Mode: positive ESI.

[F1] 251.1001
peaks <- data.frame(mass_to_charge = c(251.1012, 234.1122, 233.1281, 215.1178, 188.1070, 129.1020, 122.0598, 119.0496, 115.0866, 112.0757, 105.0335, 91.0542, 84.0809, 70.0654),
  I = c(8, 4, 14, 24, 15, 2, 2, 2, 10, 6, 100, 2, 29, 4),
  label = c("precursor", NA, NA, NA, NA, NA, NA, NA, "C5H11N2O+", "C6H10NO+", "C7H5O+", NA, "C5H10N+", "C4H8N+"))
Likely formula C10H16N2O4 ([M+Na]+, ion C10H16N2NaO4+). Class: Carboxylic acids and derivatives. This ion alone may not settle the call. Estimated probability 0.83. tR 0.8 min.

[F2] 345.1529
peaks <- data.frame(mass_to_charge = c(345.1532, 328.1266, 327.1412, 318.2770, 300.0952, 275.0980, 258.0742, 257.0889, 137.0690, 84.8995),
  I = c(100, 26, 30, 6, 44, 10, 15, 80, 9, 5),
  label = c("precursor", "C15H19N3NaO4+", NA, NA, "C13H15N3NaO4+", NA, "C12H13NNaO4+", "C12H14N2NaO3+", "C5H10N2NaO+", NA))
Ion formula probably C15H22N4NaO4+. This ion alone may not settle the call. Estimated probability 0.73. tR 0.8 min.

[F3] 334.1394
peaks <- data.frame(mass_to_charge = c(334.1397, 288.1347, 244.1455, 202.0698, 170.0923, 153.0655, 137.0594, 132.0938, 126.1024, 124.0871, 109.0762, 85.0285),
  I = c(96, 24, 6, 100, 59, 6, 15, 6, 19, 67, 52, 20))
Mass differences fit CH2O2 to 288.1347. Fragments with one fitting formula: 170.0923 C7H12N3O2+, 153.0655 C7H9N2O2+, 126.1024 C6H12N3+, 124.0871 C6H10N3+, 109.0762 C6H9N2+, 85.0285 C4H5O2+. tR 0.5 min.

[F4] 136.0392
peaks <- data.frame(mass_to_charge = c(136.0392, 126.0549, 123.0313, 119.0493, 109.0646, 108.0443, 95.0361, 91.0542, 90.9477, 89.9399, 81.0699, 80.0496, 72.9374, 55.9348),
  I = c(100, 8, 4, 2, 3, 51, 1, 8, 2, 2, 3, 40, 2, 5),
  label = c("precursor", NA, NA, NA, NA, "C6H6NO+", NA, NA, NA, NA, NA, "C5H6N+", NA, NA))
[M+H-H2O]+ of C7H7NO3, probably 5-Aminosalicylic acid, Nc1ccc(O)c(C(=O)O)c1. Class: Benzene and substituted derivatives. Estimated probability 0.89. tR 1.1 min.
Possible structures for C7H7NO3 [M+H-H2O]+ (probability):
  5-Aminosalicylic acid, Nc1ccc(O)c(C(=O)O)c1 (89%)
  other (11%)

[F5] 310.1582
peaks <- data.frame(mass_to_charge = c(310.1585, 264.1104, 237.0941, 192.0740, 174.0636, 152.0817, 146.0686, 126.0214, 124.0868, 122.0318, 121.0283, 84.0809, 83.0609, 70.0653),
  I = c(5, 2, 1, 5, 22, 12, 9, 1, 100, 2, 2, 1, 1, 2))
Ion formula probably C14H21N4O4+. What was isolated is the M+1 isotope of that ion. Estimated probability 0.64. tR 0.9 min.

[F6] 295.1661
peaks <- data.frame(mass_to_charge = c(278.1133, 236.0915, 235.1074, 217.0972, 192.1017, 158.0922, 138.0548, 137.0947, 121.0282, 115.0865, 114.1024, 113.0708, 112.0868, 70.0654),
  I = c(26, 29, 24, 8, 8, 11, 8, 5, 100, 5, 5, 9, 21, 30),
  label = c(NA, "C12H14NO4+", "C12H15N2O3+", "C12H13N2O2+", "C11H14NO2+", NA, "C7H8NO2+", NA, "C7H5O2+", "C5H11N2O+", NA, "C5H9N2O+", NA, "C4H8N+"))
Ion formula probably C15H23N2O4+. A better scan would help confirm this. Estimated probability 0.63. tR 0.6 min.
Possible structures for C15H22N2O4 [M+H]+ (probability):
  NCCCCC(NC(=O)CCc1ccc(O)cc1)C(=O)O (in silico) (7%)
  NC(CCCCNC(=O)CCc1ccc(O)cc1)C(=O)O (in silico) (3%)
  other (90%)

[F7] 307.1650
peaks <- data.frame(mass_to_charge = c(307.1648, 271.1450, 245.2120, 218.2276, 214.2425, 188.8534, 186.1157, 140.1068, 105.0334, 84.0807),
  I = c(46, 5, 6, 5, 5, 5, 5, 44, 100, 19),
  label = c("precursor", NA, NA, NA, NA, NA, NA, "C8H14NO+", "C7H5O+", "C5H10N+"))
Ion formula probably C16H23N2O4+. Estimated probability 0.73. tR 1.1 min.

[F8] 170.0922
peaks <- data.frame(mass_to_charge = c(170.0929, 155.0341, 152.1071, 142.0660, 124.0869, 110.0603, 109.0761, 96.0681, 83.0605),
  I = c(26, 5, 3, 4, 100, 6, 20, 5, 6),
  label = c("precursor", NA, NA, NA, "C6H10N3+", "C6H8NO+", "C6H9N2+", NA, "C4H7N2+ (*c1cn(C)cn1)"))
[M+H]+ of C7H11N3O2, probably 1-Methyl-L-histidine, Cn1cnc(CC(N)C(=O)O)c1. Class: Carboxylic acids and derivatives. Estimated probability 0.78. tR 0.9 min.
Possible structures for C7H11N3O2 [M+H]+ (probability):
  1-Methyl-L-histidine, Cn1cnc(CC(N)C(=O)O)c1 (78%)
  3-methylhistidine, Cn1cncc1CC(N)C(=O)O (4%)
  other (18%)

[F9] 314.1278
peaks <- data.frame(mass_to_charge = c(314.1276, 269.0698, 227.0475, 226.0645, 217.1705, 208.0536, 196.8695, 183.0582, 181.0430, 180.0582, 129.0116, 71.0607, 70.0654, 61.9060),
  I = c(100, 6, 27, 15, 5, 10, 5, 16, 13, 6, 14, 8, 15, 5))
Mass differences fit C2H7N to 269.0698. Fragments with one fitting formula: 71.0607 C3H7N2+, 70.0654 C4H8N+. Often a marker: 70.0654 (proline immonium); isomers are possible. Candidate ion formulas, none certain: C12H20N5O3S+ (score 0.27, explains 78%). tR 0.7 min.

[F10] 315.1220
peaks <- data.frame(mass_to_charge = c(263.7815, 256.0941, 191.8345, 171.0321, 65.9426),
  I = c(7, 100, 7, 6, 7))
Ion formula probably C18H19O5+. A better scan would help confirm this. Much of the strong signal is not assigned to this ion. tR 1.1 min.

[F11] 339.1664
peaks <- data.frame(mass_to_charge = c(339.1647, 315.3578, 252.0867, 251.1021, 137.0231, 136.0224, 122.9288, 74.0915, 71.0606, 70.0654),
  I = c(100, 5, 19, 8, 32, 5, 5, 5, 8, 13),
  label = c("precursor", NA, "C12H14NO5+", "C12H15N2O4+", "C7H5O3+", NA, NA, NA, "C3H7N2+", "C4H8N+"))
Ion formula probably C15H23N4O5+. This ion alone may not settle the call. Estimated probability 0.61. tR 0.5 min.

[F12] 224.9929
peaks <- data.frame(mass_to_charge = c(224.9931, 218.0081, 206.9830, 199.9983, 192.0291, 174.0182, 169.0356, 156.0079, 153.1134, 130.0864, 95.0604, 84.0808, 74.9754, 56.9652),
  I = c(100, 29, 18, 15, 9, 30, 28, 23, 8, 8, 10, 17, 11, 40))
Mass differences fit H2O to 206.9830. tR 0.4 min.

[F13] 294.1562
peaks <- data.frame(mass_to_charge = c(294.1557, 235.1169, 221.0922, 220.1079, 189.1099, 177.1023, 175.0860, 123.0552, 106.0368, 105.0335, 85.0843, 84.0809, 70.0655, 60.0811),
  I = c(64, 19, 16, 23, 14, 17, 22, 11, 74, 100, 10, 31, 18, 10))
Candidate ion formulas, none certain: C13H20N5O3+ (score 0.83, explains 87%). The first would be C13H19N5O3 as [M+H]+. Under C13H20N5O3+: main product ions: 221.0922 C11H13N2O3+, 220.1079 C11H14N3O2+, 177.1023 C10H13N2O+, 175.0860 C10H11N2O+, 123.0552 C6H7N2O+, 105.0335 C7H5O+, 84.0809 C5H10N+, 70.0655 C4H8N+, 60.0811 C3H10N+. tR 1.0 min.

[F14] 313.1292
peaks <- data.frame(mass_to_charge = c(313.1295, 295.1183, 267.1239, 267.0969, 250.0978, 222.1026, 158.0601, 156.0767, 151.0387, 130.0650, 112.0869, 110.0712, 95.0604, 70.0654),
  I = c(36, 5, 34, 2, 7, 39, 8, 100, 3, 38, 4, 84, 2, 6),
  label = c("precursor", "C16H15N4O2+", "C15H15N4O+", NA, "C15H12N3O+", "C14H12N3+", "C10H8NO+", "C6H10N3O2+", NA, "C9H8N+", "C5H10N3+", "C5H8N3+", NA, "C4H8N+"))
[M+H]+ of C16H16N4O3; best candidate, uncertain: O=C(Cc1c[nH]c2ccccc12)NC(Cc1cnc[nH]1)C(=O)O. Estimated probability 0.57. tR 1.1 min.
Possible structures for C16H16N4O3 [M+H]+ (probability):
  O=C(Cc1c[nH]c2ccccc12)NC(Cc1cnc[nH]1)C(=O)O (57%)
  other (43%)

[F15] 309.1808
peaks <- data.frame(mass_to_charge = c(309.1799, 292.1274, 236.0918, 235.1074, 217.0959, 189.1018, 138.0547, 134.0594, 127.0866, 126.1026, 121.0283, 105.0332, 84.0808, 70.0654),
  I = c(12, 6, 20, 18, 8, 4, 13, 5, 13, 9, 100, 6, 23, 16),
  label = c("precursor", NA, "C12H14NO4+", "C12H15N2O3+", NA, "C11H13N2O+", "C7H8NO2+", "C8H8NO+", "C6H11N2O+", NA, "C7H5O2+", "C7H5O+", "C5H10N+", "C4H8N+"))
Ion formula probably C16H25N2O4+. Estimated probability 0.64. tR 0.8 min.

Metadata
Source given for the study: environmental samples
MS platform: Q Exactive
Run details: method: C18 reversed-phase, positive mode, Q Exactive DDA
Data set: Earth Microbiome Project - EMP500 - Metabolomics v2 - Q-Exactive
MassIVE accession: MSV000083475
